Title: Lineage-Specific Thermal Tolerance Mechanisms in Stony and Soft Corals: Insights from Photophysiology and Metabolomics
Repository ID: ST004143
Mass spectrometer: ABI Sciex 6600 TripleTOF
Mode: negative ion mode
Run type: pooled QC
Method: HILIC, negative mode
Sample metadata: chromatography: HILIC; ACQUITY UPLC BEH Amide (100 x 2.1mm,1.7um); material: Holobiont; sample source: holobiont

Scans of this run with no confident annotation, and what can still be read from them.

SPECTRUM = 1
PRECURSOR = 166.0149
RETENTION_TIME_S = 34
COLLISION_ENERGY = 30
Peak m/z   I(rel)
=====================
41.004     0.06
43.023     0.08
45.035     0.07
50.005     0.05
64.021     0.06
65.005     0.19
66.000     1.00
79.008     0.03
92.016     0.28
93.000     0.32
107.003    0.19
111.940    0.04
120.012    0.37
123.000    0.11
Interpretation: Composition C7H4NO4-; not identified further. This ion alone may not settle the call.

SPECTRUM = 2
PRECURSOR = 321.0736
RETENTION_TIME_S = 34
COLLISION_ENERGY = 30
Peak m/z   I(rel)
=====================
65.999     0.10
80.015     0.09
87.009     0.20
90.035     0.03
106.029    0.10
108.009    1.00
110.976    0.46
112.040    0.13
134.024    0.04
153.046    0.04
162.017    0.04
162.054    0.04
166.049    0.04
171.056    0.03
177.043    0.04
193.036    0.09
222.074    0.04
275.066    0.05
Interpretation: By mass alone: 87.009 C3H3O3-, 80.015 C4H2NO-. Formula: undetermined. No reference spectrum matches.

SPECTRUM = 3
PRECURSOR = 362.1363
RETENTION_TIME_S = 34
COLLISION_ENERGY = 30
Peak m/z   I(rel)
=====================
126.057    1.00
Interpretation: Tentative composition C17H20N3O6-. This ion alone may not settle the call.
Peaks: 126.057 = C6H8NO2-

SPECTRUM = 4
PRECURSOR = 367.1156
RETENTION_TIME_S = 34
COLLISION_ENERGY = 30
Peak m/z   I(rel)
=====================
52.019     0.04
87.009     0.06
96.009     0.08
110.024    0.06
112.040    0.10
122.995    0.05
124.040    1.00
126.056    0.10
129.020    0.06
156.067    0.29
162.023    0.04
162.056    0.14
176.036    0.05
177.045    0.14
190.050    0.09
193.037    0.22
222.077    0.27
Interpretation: Likely metal adduct ion.

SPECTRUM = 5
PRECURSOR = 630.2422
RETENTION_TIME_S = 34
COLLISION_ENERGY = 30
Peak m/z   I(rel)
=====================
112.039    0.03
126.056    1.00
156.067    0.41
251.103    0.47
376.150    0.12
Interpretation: Ranked ion formulas (unconfirmed): C28H40NO15-, score 0.41. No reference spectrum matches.

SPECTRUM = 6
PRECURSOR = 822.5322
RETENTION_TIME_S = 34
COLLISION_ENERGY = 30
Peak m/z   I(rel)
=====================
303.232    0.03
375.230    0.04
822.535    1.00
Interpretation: Composition C45H77NO10P-; not identified further. Likely class: Glycerophospholipids.
Peaks: 303.232 = C20H31O2-; 822.535 = C45H77NO10P- precursor

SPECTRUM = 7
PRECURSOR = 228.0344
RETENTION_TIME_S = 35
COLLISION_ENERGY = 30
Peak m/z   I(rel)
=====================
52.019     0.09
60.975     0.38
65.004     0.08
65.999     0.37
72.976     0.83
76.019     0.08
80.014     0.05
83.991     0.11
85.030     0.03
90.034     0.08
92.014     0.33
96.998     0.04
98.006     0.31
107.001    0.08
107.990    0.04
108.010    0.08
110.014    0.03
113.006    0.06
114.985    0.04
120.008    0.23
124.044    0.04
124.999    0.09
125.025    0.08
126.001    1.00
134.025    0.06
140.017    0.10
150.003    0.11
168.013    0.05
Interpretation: Ion C9H10NO4S-, likely [M-H]- of C9H11NO4S; structure open.
Peaks: 52.019 = C3H2N-; 60.975 = CHOS-; 65.004 = C4HO-; 65.999 = C3NO-; 72.976 = C2HOS-; 80.014 = C4H2NO-; 83.991 = C3H2NS-; 90.034 = C6H4N-; 98.006 = C4H4NS-; 113.006 = C5H5OS-; 125.025 = C6H5O3-; 126.001 = C5H4NOS-; 134.025 = C7H4NO2-; 140.017 = C6H6NOS-; 150.003 = C7H4NOS-; 168.013 = C7H6NO2S-

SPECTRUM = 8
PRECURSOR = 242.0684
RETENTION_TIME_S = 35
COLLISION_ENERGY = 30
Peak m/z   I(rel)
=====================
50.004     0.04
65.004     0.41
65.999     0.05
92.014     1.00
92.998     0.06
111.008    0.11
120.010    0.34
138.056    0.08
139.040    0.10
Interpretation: Tentative composition C10H12NO6-.
Peaks: 65.004 = C4HO-; 65.999 = C3NO-; 111.008 = C5H3O3-; 138.056 = C7H8NO2-; 139.040 = C7H7O3-

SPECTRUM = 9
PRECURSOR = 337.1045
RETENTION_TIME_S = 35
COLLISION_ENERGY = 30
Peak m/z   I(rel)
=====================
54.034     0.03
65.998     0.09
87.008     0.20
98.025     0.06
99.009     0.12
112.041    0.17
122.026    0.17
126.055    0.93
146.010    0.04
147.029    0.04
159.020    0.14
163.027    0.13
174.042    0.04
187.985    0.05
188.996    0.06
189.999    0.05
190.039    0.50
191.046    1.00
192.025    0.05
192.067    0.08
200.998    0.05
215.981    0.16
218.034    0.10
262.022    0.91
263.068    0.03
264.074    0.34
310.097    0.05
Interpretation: Tentative composition C15H17N2O7-.
Peaks: 65.998 = C3NO-; 87.008 = C3H3O3-; 98.025 = C4H4NO2-; 99.009 = C4H3O3-; 112.041 = C5H6NO2-; 126.055 = C6H8NO2-; 189.999 = C5H4NO7-; 191.046 = C9H7N2O3-; 192.067 = C10H10NO3-

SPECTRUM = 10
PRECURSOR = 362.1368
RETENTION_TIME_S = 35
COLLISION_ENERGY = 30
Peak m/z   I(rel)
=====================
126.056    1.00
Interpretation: Tentative composition C17H20N3O6-. This ion alone may not settle the call.
Peaks: 126.056 = C6H8NO2-

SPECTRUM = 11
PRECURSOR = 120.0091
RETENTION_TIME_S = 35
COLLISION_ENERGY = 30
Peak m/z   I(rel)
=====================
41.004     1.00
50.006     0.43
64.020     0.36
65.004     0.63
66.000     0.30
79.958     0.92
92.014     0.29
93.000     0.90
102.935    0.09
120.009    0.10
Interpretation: Composition C6H2NO2-; not identified further. This ion alone may not settle the call. Much of the strong signal is not assigned to this ion.

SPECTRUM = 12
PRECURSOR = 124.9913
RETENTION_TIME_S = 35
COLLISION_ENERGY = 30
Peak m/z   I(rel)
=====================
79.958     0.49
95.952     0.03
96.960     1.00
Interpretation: Likely Ethyl sulfate, CCOS(=O)(=O)O (C2H6O4S, [M-H]-). Likely class: Organic sulfuric acids and derivatives.
Ranked candidates for C2H6O4S [M-H]-: 0.80 Ethyl sulfate, CCOS(=O)(=O)O; 0.20 not listed
Peaks: 96.960 = HO4S- hydrogen sulfate

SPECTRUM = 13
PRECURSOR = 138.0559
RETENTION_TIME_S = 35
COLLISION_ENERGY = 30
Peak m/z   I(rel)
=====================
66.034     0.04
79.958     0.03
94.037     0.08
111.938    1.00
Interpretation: Tentative composition C7H8NO2-. Much of the strong signal is not assigned to this ion.

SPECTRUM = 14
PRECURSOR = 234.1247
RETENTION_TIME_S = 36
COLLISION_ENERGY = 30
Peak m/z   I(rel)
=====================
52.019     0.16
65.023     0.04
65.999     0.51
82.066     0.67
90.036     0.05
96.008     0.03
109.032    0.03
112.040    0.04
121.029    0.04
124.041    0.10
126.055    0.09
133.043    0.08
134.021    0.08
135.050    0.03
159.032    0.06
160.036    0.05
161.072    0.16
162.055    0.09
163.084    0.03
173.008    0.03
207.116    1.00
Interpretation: Ion C12H16N3O2-, likely [M-H]- of C12H17N3O2; structure open. This scan alone may not settle the call.
Peaks: 52.019 = C3H2N-; 65.999 = C3NO-; 82.066 = C5H8N-; 90.036 = C6H4N-; 124.041 = C6H6NO2-; 126.055 = C6H8NO2-; 161.072 = C9H9N2O-; 162.055 = C9H8NO2-

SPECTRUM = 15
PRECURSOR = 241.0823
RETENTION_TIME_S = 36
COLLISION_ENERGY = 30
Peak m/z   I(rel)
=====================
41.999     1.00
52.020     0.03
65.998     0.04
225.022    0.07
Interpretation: Tentative composition C10H13N2O5-.
Peaks: 41.999 = CNO-

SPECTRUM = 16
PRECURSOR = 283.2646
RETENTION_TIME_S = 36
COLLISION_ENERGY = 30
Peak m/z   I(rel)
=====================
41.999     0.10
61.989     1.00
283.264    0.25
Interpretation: Composition C18H35O2-; not identified further. This scan alone may not settle the call. Much of the strong signal is not assigned to this ion.

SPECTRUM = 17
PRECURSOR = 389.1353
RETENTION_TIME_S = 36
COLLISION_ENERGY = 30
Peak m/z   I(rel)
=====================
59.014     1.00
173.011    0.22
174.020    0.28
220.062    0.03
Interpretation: By mass alone: 59.014 C2H3O2-. Ranked ion formulas (unconfirmed): C19H21N2O7-, score 0.71. If right, neutral C19H22N2O7, [M-H]-. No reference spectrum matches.

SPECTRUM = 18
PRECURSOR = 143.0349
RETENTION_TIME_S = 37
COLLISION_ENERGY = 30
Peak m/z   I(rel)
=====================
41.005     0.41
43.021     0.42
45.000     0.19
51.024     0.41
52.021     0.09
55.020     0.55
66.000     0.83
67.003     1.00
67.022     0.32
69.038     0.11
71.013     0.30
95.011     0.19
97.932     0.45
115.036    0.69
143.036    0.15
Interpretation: Composition C6H7O4-; not identified further.

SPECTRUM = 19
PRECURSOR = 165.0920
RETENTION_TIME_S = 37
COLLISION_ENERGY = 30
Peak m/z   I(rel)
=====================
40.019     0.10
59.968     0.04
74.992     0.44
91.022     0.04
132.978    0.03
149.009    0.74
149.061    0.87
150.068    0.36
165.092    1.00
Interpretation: Ion C10H13O2-, likely [M-H]- of C10H14O2; structure open.
